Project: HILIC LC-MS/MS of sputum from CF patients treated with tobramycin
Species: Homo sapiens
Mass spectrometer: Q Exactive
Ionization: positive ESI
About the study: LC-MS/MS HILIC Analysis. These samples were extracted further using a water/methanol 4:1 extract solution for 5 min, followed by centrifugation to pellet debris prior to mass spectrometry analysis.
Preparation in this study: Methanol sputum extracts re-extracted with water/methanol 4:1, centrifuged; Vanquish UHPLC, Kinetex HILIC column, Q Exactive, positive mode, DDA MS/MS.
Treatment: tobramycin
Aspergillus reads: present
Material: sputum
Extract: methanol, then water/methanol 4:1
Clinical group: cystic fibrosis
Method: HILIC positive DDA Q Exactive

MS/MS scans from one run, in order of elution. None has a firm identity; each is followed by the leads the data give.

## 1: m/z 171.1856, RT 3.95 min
    89.0709; 10
    100.1120; 100 C6H14N+ loss of C4H9N
    101.1152; 10
    128.1433; 5 C8H18N+ loss of C2H5N
    154.1225; 3
    171.1852; 7 C10H23N2+ (precursor)
Result: Ion C10H23N2+, likely [M+H]+ of C10H22N2; structure open. Estimated probability 0.88.

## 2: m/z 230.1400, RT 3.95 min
    89.8778; 2
    111.0900; 2
    148.0870; 5 C8H10N3+ loss of C4H6N2
    189.1133; 12 C10H13N4+ loss of C2H3N
    230.1401; 100 C12H16N5+ (precursor)
Result: Tentative composition C12H16N5+. Estimated probability 0.88.

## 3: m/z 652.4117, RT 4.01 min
    87.0442; 19 C4H7O2+
    89.0597; 100 C4H9O2+ (piece *CCOCCO)
    95.8710; 4
    128.0880; 5
    133.0859; 67 C6H13O3+ (piece *CCOCCOCCO)
    177.1128; 19 C8H17O4+ (piece *CCOCCOCCOCCO)
    512.0607; 5
Result: [M+NH4]+ of C28H58O15, probably HO-PEG14-OH, OCCOCCOCCOCCOCCOCCOCCOCCOCCOCCOCCOCCOCCOCCO. Estimated probability 0.86.
Possible structures for C28H58O15 [M+NH4]+ (probability): HO-PEG14-OH, OCCOCCOCCOCCOCCOCCOCCOCCOCCOCCOCCOCCOCCOCCO (86%); not listed (14%)

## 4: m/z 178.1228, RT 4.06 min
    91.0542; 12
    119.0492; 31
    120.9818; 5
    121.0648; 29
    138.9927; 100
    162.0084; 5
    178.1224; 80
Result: Tentative composition C11H16NO+.

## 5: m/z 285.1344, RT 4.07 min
    78.9861; 5
    79.1031; 6
    86.0969; 8 C5H12N+
    110.0714; 61 C5H8N3+
    112.0508; 6 C4H6N3O+
    120.0810; 8 C8H10N+
    138.0656; 9 C6H8N3O+
    166.0608; 12 C7H8N3O2+
    212.1185; 29 C13H14N3+ loss of C2H3NO2
    240.2312; 53
    257.1399; 13 C14H17N4O+ loss of CO
    268.1078; 7 C15H14N3O2+ loss of NH3
    275.7590; 6
    285.1346; 100 C15H17N4O2+ (precursor)
Result: [M+H]+ of C15H16N4O2; a weak lead is CYCLO(-HIS-PHE), O=C1NC(Cc2cnc[nH]2)C(=O)NC1Cc1ccccc1 or something close to it. Likely class: Carboxylic acids and derivatives. This scan alone may not settle the call. Estimated probability 0.56.
Possible structures (probability): CYCLO(-HIS-PHE), O=C1NC(Cc2cnc[nH]2)C(=O)NC1Cc1ccccc1 as [M+H]+ (56%); Phe-his, NC(Cc1ccccc1)C(=O)NC(Cc1cnc[nH]1)C(=O)O as [M+H-H2O]+ (6%); not listed (38%)

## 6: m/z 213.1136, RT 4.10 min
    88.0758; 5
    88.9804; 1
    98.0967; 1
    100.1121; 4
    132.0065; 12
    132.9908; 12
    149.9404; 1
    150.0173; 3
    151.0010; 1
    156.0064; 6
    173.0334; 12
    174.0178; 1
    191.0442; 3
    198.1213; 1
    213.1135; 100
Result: Reads as inorganic or metal-containing ion. This scan alone may not settle the call. Estimated probability 0.78.

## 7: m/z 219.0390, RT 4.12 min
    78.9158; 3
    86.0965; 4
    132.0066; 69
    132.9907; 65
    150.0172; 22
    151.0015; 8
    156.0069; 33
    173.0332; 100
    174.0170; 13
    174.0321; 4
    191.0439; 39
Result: Precursor loses CO to 191.0439, CH3NO to 174.0170, CH2O2 to 173.0332.

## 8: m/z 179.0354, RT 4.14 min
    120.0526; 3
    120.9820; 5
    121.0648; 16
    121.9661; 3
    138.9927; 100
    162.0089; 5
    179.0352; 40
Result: Reads as iron adduct ion (FeC3H13N3O2+). Estimated probability 0.83.

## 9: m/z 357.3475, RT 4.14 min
    296.2940; 100 C19H38NO+ loss of C2H7NO
    297.2983; 29
    357.3477; 5 C21H45N2O2+ (precursor)
Result: Ion C21H45N2O2+, likely [M+H]+ of C21H44N2O2; structure open. Estimated probability 0.79.
Possible structures for C21H44N2O2 [M+H]+ (probability): 3-(hexadecanoylamino)-N,N-dimethylpropan-1-amine oxide, CCCCCCCCCCCCCCCC(=O)NCCC[N+](C)(C)[O-] (30%); N-[2-(2-hydroxyethylamino)ethyl]heptadecanamide, CCCCCCCCCCCCCCCCC(=O)NCCNCCO (10%); N-[3-(2-hydroxyethylamino)propyl]hexadecanamide, CCCCCCCCCCCCCCCC(=O)NCCCNCCO (10%); not listed (50%)

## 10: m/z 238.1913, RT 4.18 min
    82.0653; 55 C5H8N+
    84.0809; 9 C5H10N+
    89.0597; 11
    112.0758; 3 C6H10NO+
    114.0913; 35 C6H12NO+
    119.1096; 2
    133.0858; 3
    164.9106; 2
    179.1530; 3
    238.1917; 100 C13H24N3O+ (precursor)
Result: Tentative composition C13H24N3O+. Estimated probability 0.73.
Possible structures for C13H23N3O [M+H]+ (probability): CC(=O)NCCCCNCCCn1cccc1 (in silico) (13%); N-cyclohexyl-N'-(2-(4-morpholinyl)ethyl)carbodiimide, C(=NCCN1CCOCC1)=NC1CCCCC1 (7%); not listed (80%)

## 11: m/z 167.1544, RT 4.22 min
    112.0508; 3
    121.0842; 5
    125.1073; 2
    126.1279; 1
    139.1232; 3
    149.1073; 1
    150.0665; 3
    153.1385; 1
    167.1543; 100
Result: Tentative composition C10H19N2+.

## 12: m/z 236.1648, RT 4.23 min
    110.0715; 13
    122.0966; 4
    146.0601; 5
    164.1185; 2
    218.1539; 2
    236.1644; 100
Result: Tentative composition C14H22NO2+.

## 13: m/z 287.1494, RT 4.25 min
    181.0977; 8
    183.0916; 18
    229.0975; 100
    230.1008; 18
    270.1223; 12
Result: Precursor loses NH3 to 270.1223. Candidate ion formulas, none certain: C15H19N4O2+ 0.73. The first would be C15H18N4O2 as [M+H]+. Assuming C15H19N4O2+: main product ions: 229.0975 C13H13N2O2+, 183.0916 C12H11N2+, 181.0977 C9H13N2O2+.

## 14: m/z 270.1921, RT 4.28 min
    91.9292; 4
    98.0599; 5 C5H8NO+
    144.9738; 3
    183.1493; 17 C10H19N2O+ loss of C2H5N3O
    211.1441; 96 C11H19N2O2+ loss of CH5N3
    212.1467; 15
    253.1662; 12 C12H21N4O2+ loss of NH3
    270.1922; 100 C12H24N5O2+ (precursor)
Result: [M+H]+ of C12H23N5O2; a weak lead is cyclo(L-Leu-Arg), CC(C)CC1NC(=O)C(CCCNC(=N)N)NC1=O or something close to it. Likely class: Carboxylic acids and derivatives. Estimated probability 0.51.
Possible structures for C12H23N5O2 [M+H]+ (probability): cyclo(L-Leu-Arg), CC(C)CC1NC(=O)C(CCCNC(=N)N)NC1=O (36%); CCC(C)C1NC(=O)C(CCCNC(=N)N)NC1=O (in silico) (8%); not listed (56%)

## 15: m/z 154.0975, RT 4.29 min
    95.0603; 100 C5H7N2+ (piece *CCc1c[nH]cn1)
    96.0635; 8
    112.0869; 30 C5H10N3+ loss of C2H2O
    136.0869; 25 C7H10N3+ loss of H2O
    154.0975; 43 C7H12N3O+ (precursor)
Result: [M+H]+ of C7H11N3O, probably N-Acetylhistamine, CC(=O)NCCc1c[nH]cn1. Estimated probability 0.88.
Possible structures for C7H11N3O [M+H]+ (probability): N-Acetylhistamine, CC(=O)NCCc1c[nH]cn1 (88%); not listed (12%)
